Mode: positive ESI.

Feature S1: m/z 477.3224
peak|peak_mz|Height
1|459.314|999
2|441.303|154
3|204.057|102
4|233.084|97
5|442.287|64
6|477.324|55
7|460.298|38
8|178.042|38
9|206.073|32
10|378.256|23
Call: Formula candidates: C28H46ClN2O2+ (100% of fragment height). If right, neutral C28H45ClN2O2, [M+H]+. Assuming C28H46ClN2O2+: main product ions: 459.314 C28H44ClN2O+, 442.287 C28H41ClNO+, 441.303 C28H42ClN2+, 233.084 C13H14ClN2+, 204.057 C12H11ClN+. Precursor loses H2O to 459.314, 2 H2O to 441.303. RT = 1599 s

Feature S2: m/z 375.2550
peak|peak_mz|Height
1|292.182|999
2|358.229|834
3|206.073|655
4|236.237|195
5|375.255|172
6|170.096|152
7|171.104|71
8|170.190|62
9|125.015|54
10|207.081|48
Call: Formula candidates: C23H36ClN2+ (93% of fragment height). Precursor loses NH3 to 358.229. Low-mass fragments fit 170.190 C11H24N+, 170.096 C12H12N+. RT = 1613 s

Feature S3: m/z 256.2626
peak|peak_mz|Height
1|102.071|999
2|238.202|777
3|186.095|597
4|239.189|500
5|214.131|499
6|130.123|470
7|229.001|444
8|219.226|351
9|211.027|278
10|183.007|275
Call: Tentative composition C16H34NO+. RT = 1617 s

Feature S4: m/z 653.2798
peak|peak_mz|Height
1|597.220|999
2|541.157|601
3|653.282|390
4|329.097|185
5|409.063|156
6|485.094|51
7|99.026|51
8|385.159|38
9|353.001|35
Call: Formula candidates: C36H42N2NaO8+ (94% of fragment height). Precursor loses C4H8 to 597.220. RT = 1617 s

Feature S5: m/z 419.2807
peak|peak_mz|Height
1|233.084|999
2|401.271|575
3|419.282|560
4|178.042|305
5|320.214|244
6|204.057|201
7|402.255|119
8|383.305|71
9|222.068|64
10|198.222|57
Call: Formula candidates: C25H40ClN2O+ (100% of fragment height). If right, neutral C25H39ClN2O, [M+H]+. Assuming C25H40ClN2O+: fragment formulas: 402.255 C25H37ClNO+, 401.271 C25H38ClN2+, 383.305 C25H39N2O+, 320.214 C20H31ClN+, 233.084 C13H14ClN2+, 222.068 C12H13ClNO+, 204.057 C12H11ClN+, 198.222 C13H28N+, 178.042 C10H9ClN+. Precursor loses NH3 to 402.255, H2O to 401.271. RT = 1637 s

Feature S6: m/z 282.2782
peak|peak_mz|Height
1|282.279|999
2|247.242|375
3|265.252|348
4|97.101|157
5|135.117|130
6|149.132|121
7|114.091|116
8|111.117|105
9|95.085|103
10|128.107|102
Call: Tentatively the lipid FA 18:1 amide (C18H35NO, [M+H]+). RT = 1641 s.
Assigned peaks: 282.279 = C18H36NO+ precursor; 265.252 = C18H33O+ (loss of NH3); 247.242 = C18H31+ (loss of H2O + NH3); 149.132 = C11H17+; 135.117 = C10H15+; 128.107 = C7H14NO+; 114.091 = C6H12NO+; 111.117 = C8H15+; 97.101 = C7H13+; 95.085 = C7H11+

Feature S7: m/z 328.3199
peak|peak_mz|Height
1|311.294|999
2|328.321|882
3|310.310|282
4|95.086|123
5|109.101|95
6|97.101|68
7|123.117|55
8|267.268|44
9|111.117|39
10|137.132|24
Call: Likely NAE 18:0, CCCCCCCCCCCCCCCCCC(=O)NCCO or a close isomer (C20H41NO2, [M+H]+). Likely class: Organonitrogen compounds. RT = 1641 s.
Assigned peaks: 328.321 = C20H42NO2+ precursor; 311.294 = C20H39O2+ (loss of NH3); 310.310 = C20H40NO+ (loss of H2O); 267.268 = C18H35O+ (loss of C2H7NO); 123.117 = C9H15+; 109.101 = C8H13+; 97.101 = C7H13+; 95.086 = C7H11+
Candidates for C20H41NO2 [M+H]+, with the chance of each: NAE 18:0, CCCCCCCCCCCCCCCCCC(=O)NCCO, p=70%; none of these, p=30%

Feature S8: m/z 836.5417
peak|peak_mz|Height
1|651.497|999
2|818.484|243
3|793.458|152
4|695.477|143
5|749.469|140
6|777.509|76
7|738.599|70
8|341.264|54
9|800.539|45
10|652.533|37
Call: Ion formula C46H79NO10P+; adduct and structure open. Likely class: Glycerophospholipids. A better scan would help confirm this. RT = 1643 s.
Assigned peaks: 777.509 = C44H74O9P+ (loss of C2H5NO); 695.477 = C43H68O5P+

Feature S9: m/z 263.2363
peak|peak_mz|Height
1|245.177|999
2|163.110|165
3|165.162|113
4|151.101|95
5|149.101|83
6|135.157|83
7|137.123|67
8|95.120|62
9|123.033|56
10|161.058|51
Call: Ion formula C18H31O+; adduct and structure open. A better scan would help confirm this. Some main peaks are unassigned, so the spectrum may be mixed. RT = 1647 s

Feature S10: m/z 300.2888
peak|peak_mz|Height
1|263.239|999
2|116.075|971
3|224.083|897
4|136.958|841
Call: Ion formula C18H38NO2+; adduct and structure open. RT = 1650 s

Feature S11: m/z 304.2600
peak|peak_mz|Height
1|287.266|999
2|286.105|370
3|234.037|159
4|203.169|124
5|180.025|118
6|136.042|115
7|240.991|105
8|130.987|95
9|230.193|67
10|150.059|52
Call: Ion formula C18H35NNaO+; adduct and structure open. Another ion of the same compound would help confirm this. RT = 1654 s

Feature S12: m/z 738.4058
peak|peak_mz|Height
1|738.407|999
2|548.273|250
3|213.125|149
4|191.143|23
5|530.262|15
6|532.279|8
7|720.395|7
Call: Formula candidates: C42H57N3NaO7+ (100% of fragment height). RT = 1660 s

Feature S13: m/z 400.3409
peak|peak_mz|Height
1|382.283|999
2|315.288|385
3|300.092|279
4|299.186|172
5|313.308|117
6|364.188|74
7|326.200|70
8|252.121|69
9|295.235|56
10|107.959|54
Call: Tentative composition C23H46NO4+. Some main peaks are unassigned, so the spectrum may be mixed. RT = 1667 s

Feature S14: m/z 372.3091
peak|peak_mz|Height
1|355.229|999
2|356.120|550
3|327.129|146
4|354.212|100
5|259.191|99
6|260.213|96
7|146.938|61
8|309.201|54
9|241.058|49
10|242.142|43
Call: Tentative composition C21H42NO4+. A better scan would help confirm this. Some main peaks are unassigned, so the spectrum may be mixed. RT = 1669 s

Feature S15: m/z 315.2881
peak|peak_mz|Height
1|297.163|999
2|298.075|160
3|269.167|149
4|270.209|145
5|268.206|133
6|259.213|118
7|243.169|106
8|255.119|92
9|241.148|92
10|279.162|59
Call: Tentative composition C19H39O3+. Another ion of the same compound would help confirm this. Some main peaks are unassigned, so the spectrum may be mixed. RT = 1672 s

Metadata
Species: Mus musculus
Instrument: LTQ Orbitrap Velos
Preparation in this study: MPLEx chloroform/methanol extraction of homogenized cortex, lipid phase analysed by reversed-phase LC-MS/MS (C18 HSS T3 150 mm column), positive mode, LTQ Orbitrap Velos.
Treatment: mock (PBS)
Time: 1 days
Strain: C57BL/6J
Method: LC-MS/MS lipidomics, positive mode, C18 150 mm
Extract: MPLEx chloroform/methanol, lipid phase
Material: brain cortex
Dataset: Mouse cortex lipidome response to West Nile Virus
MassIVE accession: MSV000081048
